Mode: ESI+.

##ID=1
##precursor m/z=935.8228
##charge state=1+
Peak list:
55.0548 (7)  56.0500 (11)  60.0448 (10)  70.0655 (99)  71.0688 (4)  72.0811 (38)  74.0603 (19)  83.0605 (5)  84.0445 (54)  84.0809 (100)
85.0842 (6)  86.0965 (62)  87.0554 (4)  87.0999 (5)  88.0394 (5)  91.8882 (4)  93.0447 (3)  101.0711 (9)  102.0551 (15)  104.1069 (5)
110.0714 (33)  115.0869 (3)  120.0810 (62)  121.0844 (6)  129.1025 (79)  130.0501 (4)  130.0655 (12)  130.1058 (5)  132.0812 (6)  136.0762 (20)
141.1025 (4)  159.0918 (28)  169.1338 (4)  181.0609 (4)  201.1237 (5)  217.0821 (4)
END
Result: Low-mass fragments fit 159.0918 C10H11N2+, 136.0762 C8H10NO+, 132.0812 C9H10N+, 130.0655 C9H8N+, 129.1025 C6H13N2O+, 120.0810 C8H10N+, 110.0714 C5H8N3+, 102.0551 C4H8NO2+, 101.0711 C4H9N2O+, 86.0965 C5H12N+, 84.0809 C5H10N+, 84.0445 C4H6NO+, 74.0603 C3H8NO+, 72.0811 C4H10N+, 70.0655 C4H8N+, 60.0448 C2H6NO+, 56.0500 C3H6N+, 55.0548 C4H7+. Eluted at 5.1 min.

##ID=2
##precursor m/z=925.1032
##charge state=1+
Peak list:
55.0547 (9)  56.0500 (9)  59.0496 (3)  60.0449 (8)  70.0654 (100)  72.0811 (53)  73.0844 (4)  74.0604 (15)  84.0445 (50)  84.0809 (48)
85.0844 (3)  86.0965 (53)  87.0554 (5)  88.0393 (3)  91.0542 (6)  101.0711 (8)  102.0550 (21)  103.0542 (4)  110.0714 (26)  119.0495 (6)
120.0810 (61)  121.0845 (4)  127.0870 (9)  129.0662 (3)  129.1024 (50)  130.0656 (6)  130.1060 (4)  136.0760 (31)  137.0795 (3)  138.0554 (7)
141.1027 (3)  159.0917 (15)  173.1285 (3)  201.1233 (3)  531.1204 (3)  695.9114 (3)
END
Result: Low-mass fragments fit 159.0917 C10H11N2+, 138.0554 C7H8NO2+, 136.0760 C8H10NO+, 130.0656 C9H8N+, 129.1024 C6H13N2O+, 127.0870 C6H11N2O+, 120.0810 C8H10N+, 110.0714 C5H8N3+, 102.0550 C4H8NO2+, 101.0711 C4H9N2O+, 91.0542 C7H7+, 86.0965 C5H12N+, 84.0809 C5H10N+, 84.0445 C4H6NO+, 74.0604 C3H8NO+, 72.0811 C4H10N+, 70.0654 C4H8N+, 60.0449 C2H6NO+, 56.0500 C3H6N+, 55.0547 C4H7+. Eluted at 4.7 min.

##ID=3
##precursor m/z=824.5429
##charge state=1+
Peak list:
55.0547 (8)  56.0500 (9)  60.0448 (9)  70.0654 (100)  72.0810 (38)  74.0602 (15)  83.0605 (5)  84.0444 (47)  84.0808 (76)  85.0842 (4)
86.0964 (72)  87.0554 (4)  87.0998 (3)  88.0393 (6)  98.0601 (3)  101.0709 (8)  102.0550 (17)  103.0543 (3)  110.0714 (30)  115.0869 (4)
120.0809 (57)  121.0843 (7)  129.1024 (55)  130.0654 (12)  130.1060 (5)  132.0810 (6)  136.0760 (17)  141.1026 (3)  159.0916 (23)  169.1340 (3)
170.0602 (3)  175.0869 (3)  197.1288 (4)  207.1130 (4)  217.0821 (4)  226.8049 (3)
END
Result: Low-mass fragments fit 159.0916 C10H11N2+, 136.0760 C8H10NO+, 132.0810 C9H10N+, 130.0654 C9H8N+, 129.1024 C6H13N2O+, 120.0809 C8H10N+, 110.0714 C5H8N3+, 102.0550 C4H8NO2+, 101.0709 C4H9N2O+, 88.0393 C3H6NO2+, 86.0964 C5H12N+, 84.0808 C5H10N+, 84.0444 C4H6NO+, 83.0605 C4H7N2+, 74.0602 C3H8NO+, 72.0810 C4H10N+, 70.0654 C4H8N+, 60.0448 C2H6NO+, 56.0500 C3H6N+, 55.0547 C4H7+. Eluted at 4.4 min.

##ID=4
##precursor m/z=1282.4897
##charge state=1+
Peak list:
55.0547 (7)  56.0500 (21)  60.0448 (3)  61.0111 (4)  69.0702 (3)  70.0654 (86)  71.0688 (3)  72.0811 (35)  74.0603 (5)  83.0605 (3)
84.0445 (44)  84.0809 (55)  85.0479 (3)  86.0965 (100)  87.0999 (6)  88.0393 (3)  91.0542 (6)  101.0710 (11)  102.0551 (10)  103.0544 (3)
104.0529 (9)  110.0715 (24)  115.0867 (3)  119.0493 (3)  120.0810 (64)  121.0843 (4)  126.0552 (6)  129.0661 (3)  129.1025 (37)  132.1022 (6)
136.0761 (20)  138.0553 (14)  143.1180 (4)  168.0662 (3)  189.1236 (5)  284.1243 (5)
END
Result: Low-mass fragments fit 138.0553 C7H8NO2+, 136.0761 C8H10NO+, 132.1022 C6H14NO2+, 129.1025 C6H13N2O+, 126.0552 C6H8NO2+, 120.0810 C8H10N+, 110.0715 C5H8N3+, 102.0551 C4H8NO2+, 101.0710 C4H9N2O+, 91.0542 C7H7+, 86.0965 C5H12N+, 84.0809 C5H10N+, 84.0445 C4H6NO+, 74.0603 C3H8NO+, 72.0811 C4H10N+, 70.0654 C4H8N+, 56.0500 C3H6N+, 55.0547 C4H7+. Eluted at 4.2 min.

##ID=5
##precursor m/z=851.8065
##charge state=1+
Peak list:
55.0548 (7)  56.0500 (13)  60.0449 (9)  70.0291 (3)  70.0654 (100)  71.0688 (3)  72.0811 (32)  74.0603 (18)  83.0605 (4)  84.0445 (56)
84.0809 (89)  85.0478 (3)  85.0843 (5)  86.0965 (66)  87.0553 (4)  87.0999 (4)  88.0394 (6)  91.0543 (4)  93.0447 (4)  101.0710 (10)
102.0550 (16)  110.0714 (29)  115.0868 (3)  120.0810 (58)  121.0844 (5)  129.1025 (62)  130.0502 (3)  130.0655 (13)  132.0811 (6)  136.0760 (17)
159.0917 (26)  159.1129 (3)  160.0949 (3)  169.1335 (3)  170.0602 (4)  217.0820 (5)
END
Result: Low-mass fragments fit 159.0917 C10H11N2+, 136.0760 C8H10NO+, 132.0811 C9H10N+, 130.0655 C9H8N+, 129.1025 C6H13N2O+, 120.0810 C8H10N+, 110.0714 C5H8N3+, 102.0550 C4H8NO2+, 101.0710 C4H9N2O+, 88.0394 C3H6NO2+, 86.0965 C5H12N+, 84.0809 C5H10N+, 84.0445 C4H6NO+, 74.0603 C3H8NO+, 72.0811 C4H10N+, 70.0654 C4H8N+, 60.0449 C2H6NO+, 56.0500 C3H6N+, 55.0548 C4H7+. Eluted at 4.6 min.

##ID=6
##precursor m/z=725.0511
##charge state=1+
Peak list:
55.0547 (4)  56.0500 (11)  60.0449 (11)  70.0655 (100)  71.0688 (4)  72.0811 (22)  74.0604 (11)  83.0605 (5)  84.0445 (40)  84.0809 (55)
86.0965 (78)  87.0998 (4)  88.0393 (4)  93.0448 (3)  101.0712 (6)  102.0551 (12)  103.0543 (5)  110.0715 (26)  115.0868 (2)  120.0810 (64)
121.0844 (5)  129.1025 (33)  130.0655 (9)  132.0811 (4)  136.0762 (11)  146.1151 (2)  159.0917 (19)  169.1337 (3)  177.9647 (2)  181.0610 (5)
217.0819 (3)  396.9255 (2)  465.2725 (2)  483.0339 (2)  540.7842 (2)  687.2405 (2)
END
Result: Low-mass fragments fit 159.0917 C10H11N2+, 136.0762 C8H10NO+, 130.0655 C9H8N+, 129.1025 C6H13N2O+, 120.0810 C8H10N+, 110.0715 C5H8N3+, 102.0551 C4H8NO2+, 101.0712 C4H9N2O+, 86.0965 C5H12N+, 84.0809 C5H10N+, 84.0445 C4H6NO+, 74.0604 C3H8NO+, 72.0811 C4H10N+, 70.0655 C4H8N+, 60.0449 C2H6NO+, 56.0500 C3H6N+. Eluted at 4.3 min.

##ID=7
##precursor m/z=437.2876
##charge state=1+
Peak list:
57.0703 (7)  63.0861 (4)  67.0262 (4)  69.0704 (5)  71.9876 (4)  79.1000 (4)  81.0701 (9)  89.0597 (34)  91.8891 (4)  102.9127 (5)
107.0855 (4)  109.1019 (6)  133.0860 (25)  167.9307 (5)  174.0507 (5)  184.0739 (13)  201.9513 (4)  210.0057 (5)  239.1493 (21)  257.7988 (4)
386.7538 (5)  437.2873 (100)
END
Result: Low-mass fragments fit 133.0860 C6H13O3+, 107.0855 C8H11+, 89.0597 C4H9O2+, 81.0701 C6H9+, 69.0704 C5H9+, 57.0703 C4H9+. Eluted at 6.4 min.

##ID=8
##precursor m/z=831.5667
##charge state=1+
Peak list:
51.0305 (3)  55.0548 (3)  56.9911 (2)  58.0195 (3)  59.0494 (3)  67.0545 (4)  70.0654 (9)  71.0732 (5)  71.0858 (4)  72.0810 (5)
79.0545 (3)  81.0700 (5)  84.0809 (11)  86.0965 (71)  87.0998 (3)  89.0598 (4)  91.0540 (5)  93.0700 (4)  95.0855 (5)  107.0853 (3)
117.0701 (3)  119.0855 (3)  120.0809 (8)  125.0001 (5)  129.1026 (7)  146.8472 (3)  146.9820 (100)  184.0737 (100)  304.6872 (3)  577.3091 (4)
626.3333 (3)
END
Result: Low-mass fragments fit 129.1026 C6H13N2O+, 120.0809 C8H10N+, 95.0855 C7H11+, 86.0965 C5H12N+, 84.0809 C5H10N+, 81.0700 C6H9+, 72.0810 C4H10N+, 70.0654 C4H8N+. Eluted at 5.7 min.

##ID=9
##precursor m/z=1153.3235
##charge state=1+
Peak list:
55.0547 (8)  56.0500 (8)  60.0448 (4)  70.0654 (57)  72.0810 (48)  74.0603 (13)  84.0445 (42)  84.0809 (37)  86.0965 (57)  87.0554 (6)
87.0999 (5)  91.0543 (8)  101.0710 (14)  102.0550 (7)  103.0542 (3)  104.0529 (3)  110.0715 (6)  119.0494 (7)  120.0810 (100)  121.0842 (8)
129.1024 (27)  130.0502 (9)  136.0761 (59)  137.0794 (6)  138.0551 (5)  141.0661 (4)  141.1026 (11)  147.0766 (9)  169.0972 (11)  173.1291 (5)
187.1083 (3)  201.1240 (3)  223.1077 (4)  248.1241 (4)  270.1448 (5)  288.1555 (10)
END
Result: Low-mass fragments fit 169.0972 C8H13N2O2+, 147.0766 C5H11N2O3+, 141.1026 C7H13N2O+, 138.0551 C7H8NO2+, 136.0761 C8H10NO+, 130.0502 C5H8NO3+, 129.1024 C6H13N2O+, 120.0810 C8H10N+, 110.0715 C5H8N3+, 102.0550 C4H8NO2+, 101.0710 C4H9N2O+, 91.0543 C7H7+, 87.0554 C3H7N2O+, 86.0965 C5H12N+, 84.0809 C5H10N+, 84.0445 C4H6NO+, 74.0603 C3H8NO+, 72.0810 C4H10N+, 70.0654 C4H8N+, 56.0500 C3H6N+, 55.0547 C4H7+. Eluted at 4.5 min.

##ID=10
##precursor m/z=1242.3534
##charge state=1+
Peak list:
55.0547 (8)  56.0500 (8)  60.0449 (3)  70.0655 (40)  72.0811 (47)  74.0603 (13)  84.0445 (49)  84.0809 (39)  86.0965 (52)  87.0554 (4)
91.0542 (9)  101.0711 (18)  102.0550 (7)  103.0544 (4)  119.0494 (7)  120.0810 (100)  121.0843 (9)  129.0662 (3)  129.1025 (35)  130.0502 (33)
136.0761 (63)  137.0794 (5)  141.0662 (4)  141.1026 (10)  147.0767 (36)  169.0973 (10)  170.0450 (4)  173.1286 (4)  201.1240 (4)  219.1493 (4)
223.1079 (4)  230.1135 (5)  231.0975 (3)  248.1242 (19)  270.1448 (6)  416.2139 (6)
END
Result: Low-mass fragments fit 169.0973 C8H13N2O2+, 147.0767 C5H11N2O3+, 141.1026 C7H13N2O+, 136.0761 C8H10NO+, 130.0502 C5H8NO3+, 129.1025 C6H13N2O+, 120.0810 C8H10N+, 102.0550 C4H8NO2+, 101.0711 C4H9N2O+, 91.0542 C7H7+, 86.0965 C5H12N+, 84.0809 C5H10N+, 84.0445 C4H6NO+, 74.0603 C3H8NO+, 72.0811 C4H10N+, 70.0655 C4H8N+, 56.0500 C3H6N+, 55.0547 C4H7+. Eluted at 4.5 min.

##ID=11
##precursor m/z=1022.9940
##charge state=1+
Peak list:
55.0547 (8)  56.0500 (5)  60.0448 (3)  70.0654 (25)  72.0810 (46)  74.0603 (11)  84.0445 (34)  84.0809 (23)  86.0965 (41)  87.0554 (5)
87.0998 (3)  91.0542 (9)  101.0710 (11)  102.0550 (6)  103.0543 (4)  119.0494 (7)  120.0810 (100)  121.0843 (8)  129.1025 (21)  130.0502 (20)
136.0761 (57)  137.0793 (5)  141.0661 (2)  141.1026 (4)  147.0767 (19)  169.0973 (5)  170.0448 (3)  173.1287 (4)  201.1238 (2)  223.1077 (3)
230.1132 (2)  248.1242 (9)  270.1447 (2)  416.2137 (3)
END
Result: Low-mass fragments fit 169.0973 C8H13N2O2+, 147.0767 C5H11N2O3+, 136.0761 C8H10NO+, 130.0502 C5H8NO3+, 129.1025 C6H13N2O+, 120.0810 C8H10N+, 102.0550 C4H8NO2+, 101.0710 C4H9N2O+, 91.0542 C7H7+, 86.0965 C5H12N+, 84.0809 C5H10N+, 84.0445 C4H6NO+, 74.0603 C3H8NO+, 72.0810 C4H10N+, 70.0654 C4H8N+, 56.0500 C3H6N+, 55.0547 C4H7+. Eluted at 4.5 min.

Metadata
Sample origin: Homo sapiens
Instrument: Q Exactive
Study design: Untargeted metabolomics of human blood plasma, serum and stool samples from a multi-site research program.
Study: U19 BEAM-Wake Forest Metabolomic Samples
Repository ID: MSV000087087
